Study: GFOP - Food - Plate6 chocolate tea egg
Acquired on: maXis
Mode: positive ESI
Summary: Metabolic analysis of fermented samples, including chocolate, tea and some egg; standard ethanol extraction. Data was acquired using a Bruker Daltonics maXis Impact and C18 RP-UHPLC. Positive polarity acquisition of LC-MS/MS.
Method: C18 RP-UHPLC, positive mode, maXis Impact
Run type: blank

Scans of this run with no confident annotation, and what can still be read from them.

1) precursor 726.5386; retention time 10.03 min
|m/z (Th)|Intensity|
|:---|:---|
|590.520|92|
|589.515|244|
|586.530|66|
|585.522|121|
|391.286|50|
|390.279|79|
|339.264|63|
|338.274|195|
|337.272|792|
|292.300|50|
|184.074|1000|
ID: The ion is C41H77NO7P+.

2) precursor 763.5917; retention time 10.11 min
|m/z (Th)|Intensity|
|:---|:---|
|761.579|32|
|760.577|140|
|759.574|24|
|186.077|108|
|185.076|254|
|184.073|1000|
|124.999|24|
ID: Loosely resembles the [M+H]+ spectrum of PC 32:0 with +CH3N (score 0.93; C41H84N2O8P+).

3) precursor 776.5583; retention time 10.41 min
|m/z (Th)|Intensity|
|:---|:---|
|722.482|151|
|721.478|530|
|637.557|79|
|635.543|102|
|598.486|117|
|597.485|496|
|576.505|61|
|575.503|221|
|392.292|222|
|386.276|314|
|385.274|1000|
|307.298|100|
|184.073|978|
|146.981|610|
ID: Ion formula probably C45H79NO7P+.
Annotated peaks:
307.298: C21H39O+
385.274: C25H37O3+
392.292: C20H43NO4P+
575.503: C37H67O4+
635.543: C43H71O3+
637.557: C43H73O3+

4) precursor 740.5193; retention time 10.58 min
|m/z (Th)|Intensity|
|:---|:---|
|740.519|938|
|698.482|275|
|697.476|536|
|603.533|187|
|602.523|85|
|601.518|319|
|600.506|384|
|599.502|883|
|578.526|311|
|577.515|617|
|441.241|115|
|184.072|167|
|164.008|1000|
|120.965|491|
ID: Ion formula probably C39H76NNaO8P+.
Annotated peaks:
164.008: C2H8NNaO4P+
577.515: C35H70NaO4+
599.502: C37H68NaO4+
601.518: C37H70NaO4+
603.533: C37H72NaO4+
697.476: C37H71NaO8P+ (loss of C2H5N)
740.519: precursor

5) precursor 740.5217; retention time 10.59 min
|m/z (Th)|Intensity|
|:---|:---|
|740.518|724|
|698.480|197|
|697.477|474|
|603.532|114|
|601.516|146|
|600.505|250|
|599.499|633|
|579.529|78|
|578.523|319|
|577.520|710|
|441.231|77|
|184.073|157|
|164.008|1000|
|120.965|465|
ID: Ion formula probably C39H76NNaO8P+.
Annotated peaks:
164.008: C2H8NNaO4P+
599.499: C37H68NaO4+
601.516: C37H70NaO4+
603.532: C37H72NaO4+
697.477: C37H71NaO8P+ (loss of C2H5N)
740.518: precursor

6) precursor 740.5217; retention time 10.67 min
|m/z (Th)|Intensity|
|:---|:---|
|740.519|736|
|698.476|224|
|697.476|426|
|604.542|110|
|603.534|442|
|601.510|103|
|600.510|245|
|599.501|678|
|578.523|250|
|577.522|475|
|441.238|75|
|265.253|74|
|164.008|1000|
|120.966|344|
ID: Probably PE 34:1, C39H76NO8P, as [M+Na]+. A better scan would help confirm this.
Annotated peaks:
164.008: C2H8NNaO4P+
265.253: C18H33O+
441.238: C21H39NaO6P+
577.522: C37H69O4+
599.501: C37H68NaO4+
603.534: C37H72NaO4+
604.542: C35H75NO4P+
697.476: C37H71NaO8P+ (loss of C2H5N)
698.476: C36H70NNaO8P+ (loss of C3H6)
740.519: precursor

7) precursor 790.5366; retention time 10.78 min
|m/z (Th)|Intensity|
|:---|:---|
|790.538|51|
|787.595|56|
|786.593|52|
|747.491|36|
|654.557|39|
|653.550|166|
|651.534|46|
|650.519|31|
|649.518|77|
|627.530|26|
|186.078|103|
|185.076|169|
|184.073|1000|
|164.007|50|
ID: Ion formula probably C45H77NO8P+.
Annotated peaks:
651.534: C43H71O4+
653.550: C43H73O4+

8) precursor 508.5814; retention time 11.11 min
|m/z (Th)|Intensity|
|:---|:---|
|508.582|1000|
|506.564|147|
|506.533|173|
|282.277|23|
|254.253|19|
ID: Ion formula probably C35H74N+.

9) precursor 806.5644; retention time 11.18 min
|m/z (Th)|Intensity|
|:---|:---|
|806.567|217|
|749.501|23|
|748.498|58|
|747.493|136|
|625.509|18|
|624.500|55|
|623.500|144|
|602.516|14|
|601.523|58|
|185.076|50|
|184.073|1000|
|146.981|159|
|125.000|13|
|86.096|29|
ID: C46H81NO8P+; most likely C46H80NO8P as [M+H]+. No structure assigned. Class: Glycerophospholipids.
Annotated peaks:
624.500: C40H66NO4+
747.493: C43H72O8P+ (loss of C3H9N)
806.567: precursor

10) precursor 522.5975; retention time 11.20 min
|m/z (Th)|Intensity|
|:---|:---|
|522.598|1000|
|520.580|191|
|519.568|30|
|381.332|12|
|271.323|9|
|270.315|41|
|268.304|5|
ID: C36H76N+; most likely C36H75N as [M+H]+. No structure assigned.

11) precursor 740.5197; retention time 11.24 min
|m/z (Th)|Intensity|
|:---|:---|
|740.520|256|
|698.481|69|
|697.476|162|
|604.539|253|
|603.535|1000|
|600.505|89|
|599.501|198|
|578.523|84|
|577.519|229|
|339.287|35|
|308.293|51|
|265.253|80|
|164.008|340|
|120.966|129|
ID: The ion is C41H75NO8P+. A better scan would help confirm this.
Annotated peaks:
265.253: C18H33O+
308.293: C20H38NO+
577.519: C37H69O4+
599.501: C39H67O4+
603.535: C39H71O4+
697.476: C39H70O8P+ (loss of C2H5N)
740.520: precursor

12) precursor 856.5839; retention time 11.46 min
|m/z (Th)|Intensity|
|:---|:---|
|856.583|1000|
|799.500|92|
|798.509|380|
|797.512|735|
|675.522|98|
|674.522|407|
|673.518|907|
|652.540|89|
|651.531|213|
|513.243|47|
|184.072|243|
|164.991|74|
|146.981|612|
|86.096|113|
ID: A weak lead: PC 40:6, C48H84NO8P, [M+Na]+.
Annotated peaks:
86.096: C5H12N+
797.512: C45H75NaO8P+ (loss of C3H9N)
798.509: C44H74NNaO8P+ (loss of C4H10)
856.583: precursor

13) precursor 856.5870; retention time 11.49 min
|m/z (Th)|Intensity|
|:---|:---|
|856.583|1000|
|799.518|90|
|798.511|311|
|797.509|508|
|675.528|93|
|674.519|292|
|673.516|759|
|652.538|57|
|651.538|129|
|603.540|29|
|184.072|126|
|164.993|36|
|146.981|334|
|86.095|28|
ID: A weak lead: PC 40:6, C48H84NO8P, [M+Na]+.
Annotated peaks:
164.993: C2H7NaO5P+
652.538: C37H76NNaO4P+
797.509: C45H75NaO8P+ (loss of C3H9N)
856.583: precursor

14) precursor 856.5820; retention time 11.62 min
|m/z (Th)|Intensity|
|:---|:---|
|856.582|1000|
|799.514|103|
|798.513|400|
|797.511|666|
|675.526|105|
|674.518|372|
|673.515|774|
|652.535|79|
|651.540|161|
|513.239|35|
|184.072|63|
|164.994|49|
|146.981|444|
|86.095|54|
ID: A weak lead: PC 40:6, C48H84NO8P, [M+Na]+.
Annotated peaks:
146.981: C2H5NaO4P+
513.239: C27H39NaO6P+
797.511: C45H75NaO8P+ (loss of C3H9N)
798.513: C45H76NaO8P+•
856.582: precursor

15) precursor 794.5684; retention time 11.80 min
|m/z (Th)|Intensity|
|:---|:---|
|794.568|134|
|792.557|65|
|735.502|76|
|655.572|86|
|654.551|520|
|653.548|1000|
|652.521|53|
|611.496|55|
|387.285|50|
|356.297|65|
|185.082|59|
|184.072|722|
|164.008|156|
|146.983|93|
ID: The ion is C45H81NO8P+.

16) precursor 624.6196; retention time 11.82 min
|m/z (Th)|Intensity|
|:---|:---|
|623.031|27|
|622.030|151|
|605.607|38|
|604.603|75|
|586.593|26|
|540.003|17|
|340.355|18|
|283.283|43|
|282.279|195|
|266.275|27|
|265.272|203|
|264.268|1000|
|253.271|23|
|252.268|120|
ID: Candidate ion formulas, none certain: C42H78N3+ (score 0.13, explains 30%).

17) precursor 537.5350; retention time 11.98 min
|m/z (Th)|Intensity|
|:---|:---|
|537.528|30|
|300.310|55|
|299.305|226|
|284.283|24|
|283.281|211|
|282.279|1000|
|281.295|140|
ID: [M+H]+ of C34H68N2O2; a weak lead is N-[2-(hexadecanoylamino)ethyl]hexadecanamide, CCCCCCCCCCCCCCCC(=O)NCCNC(=O)CCCCCCCCCCCCCCC or something close to it.
Ranked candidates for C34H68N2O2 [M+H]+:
N-[2-(hexadecanoylamino)ethyl]hexadecanamide, CCCCCCCCCCCCCCCC(=O)NCCNC(=O)CCCCCCCCCCCCCCC, p=0.68
none of these, p=0.32
Annotated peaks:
281.295: C18H37N2+
282.279: C18H36NO+
299.305: C18H39N2O+

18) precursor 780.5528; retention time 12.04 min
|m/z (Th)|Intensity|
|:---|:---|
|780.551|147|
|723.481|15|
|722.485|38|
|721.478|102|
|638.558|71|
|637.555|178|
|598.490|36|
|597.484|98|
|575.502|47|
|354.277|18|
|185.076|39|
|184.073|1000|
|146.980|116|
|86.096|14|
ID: Ion formula probably C42H80NNaO8P+.
Annotated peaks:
721.478: C39H71NaO8P+ (loss of C3H9N)
780.551: precursor

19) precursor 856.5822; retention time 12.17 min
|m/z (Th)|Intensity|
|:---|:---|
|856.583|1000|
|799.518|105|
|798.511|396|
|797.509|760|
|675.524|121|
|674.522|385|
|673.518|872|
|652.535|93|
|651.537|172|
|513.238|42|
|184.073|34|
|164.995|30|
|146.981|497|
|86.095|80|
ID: A weak lead: PC 40:6, C48H84NO8P, [M+Na]+.
Annotated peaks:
146.981: C2H5NaO4P+
513.238: C27H39NaO6P+
651.537: C43H71O4+
797.509: C45H75NaO8P+ (loss of C3H9N)
856.583: precursor

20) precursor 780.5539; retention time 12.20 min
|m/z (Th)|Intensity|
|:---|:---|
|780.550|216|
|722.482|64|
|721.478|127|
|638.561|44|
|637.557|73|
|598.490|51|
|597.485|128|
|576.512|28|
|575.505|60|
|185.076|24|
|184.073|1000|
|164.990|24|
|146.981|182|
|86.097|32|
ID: Ion formula probably C42H80NNaO8P+.
Annotated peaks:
146.981: C2H5NaO4P+
575.505: C37H67O4+
721.478: C39H71NaO8P+ (loss of C3H9N)
780.550: precursor

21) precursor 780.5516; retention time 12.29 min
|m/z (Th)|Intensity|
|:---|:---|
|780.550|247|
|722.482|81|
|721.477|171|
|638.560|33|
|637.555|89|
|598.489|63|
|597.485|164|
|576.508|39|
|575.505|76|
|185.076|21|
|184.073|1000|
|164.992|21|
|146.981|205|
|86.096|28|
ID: Ion formula probably C42H80NNaO8P+. Class: Glycerophospholipids.
Annotated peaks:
575.505: C37H67O4+
721.477: C39H71NaO8P+ (loss of C3H9N)
780.550: precursor

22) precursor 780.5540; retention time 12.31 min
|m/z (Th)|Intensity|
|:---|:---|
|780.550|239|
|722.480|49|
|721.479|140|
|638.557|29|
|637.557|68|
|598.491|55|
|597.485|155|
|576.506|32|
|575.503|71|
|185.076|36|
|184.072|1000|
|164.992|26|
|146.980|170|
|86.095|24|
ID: Ion formula probably C42H80NNaO8P+.
Annotated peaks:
721.479: C39H71NaO8P+ (loss of C3H9N)
780.550: precursor

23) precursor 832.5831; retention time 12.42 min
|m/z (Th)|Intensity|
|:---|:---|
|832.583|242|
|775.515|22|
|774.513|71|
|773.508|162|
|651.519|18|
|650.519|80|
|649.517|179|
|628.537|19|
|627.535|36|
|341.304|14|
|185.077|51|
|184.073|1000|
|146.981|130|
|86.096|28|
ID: Ion formula probably C46H84NNaO8P+.
Annotated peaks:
146.981: C2H5NaO4P+
773.508: C43H75NaO8P+ (loss of C3H9N)
832.583: precursor

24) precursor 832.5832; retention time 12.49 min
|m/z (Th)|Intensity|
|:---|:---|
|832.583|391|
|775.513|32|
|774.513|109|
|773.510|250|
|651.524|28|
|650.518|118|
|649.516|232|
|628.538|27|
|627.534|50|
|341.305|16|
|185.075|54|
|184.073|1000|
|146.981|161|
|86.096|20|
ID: Ion formula probably C46H84NNaO8P+.
Annotated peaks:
146.981: C2H5NaO4P+
773.510: C43H75NaO8P+ (loss of C3H9N)
832.583: precursor

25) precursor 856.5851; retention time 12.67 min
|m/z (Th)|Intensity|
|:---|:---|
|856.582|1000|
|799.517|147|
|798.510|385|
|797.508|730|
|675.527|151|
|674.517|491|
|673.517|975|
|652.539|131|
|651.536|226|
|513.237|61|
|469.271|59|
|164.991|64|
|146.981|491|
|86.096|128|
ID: A weak lead: PC 40:6, C48H84NO8P, [M+Na]+.
Annotated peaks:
86.096: C5H12N+
146.981: C2H5NaO4P+
513.237: C27H39NaO6P+
652.539: C37H76NNaO4P+
797.508: C45H75NaO8P+ (loss of C3H9N)
856.582: precursor

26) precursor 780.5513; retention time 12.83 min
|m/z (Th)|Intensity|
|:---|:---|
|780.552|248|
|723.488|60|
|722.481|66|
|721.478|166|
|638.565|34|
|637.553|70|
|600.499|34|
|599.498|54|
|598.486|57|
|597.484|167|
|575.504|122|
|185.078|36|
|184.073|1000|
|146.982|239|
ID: Ion formula probably C42H80NNaO8P+.
Annotated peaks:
146.982: C2H5NaO4P+
721.478: C39H71NaO8P+ (loss of C3H9N)
780.552: precursor

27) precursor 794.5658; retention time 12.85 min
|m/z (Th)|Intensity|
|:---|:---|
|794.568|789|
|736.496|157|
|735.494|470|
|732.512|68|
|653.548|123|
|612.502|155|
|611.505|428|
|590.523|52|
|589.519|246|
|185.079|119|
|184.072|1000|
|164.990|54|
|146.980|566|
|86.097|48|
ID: Ion formula probably C43H82NNaO8P+.
Annotated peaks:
86.097: C5H12N+
611.505: C40H67O4+
653.548: C41H74NaO4+
735.494: C40H73NaO8P+ (loss of C3H9N)
794.568: precursor

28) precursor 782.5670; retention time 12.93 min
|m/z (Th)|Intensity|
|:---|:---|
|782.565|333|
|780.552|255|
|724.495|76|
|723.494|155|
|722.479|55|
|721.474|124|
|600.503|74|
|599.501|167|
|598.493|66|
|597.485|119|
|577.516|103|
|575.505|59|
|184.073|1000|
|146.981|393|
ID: Ion formula probably C42H82NNaO8P+.
Annotated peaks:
575.505: C37H67O4+
577.516: C35H70NaO4+
723.494: C39H73NaO8P+ (loss of C3H9N)
782.565: precursor

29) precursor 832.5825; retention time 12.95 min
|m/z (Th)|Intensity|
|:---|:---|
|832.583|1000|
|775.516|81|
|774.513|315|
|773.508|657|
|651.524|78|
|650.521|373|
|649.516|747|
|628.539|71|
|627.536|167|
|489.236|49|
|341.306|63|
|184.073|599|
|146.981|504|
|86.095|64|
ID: Ion formula probably C46H84NNaO8P+.
Annotated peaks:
146.981: C2H5NaO4P+
341.306: C21H41O3+
489.236: C25H39NaO6P+
773.508: C43H75NaO8P+ (loss of C3H9N)
832.583: precursor
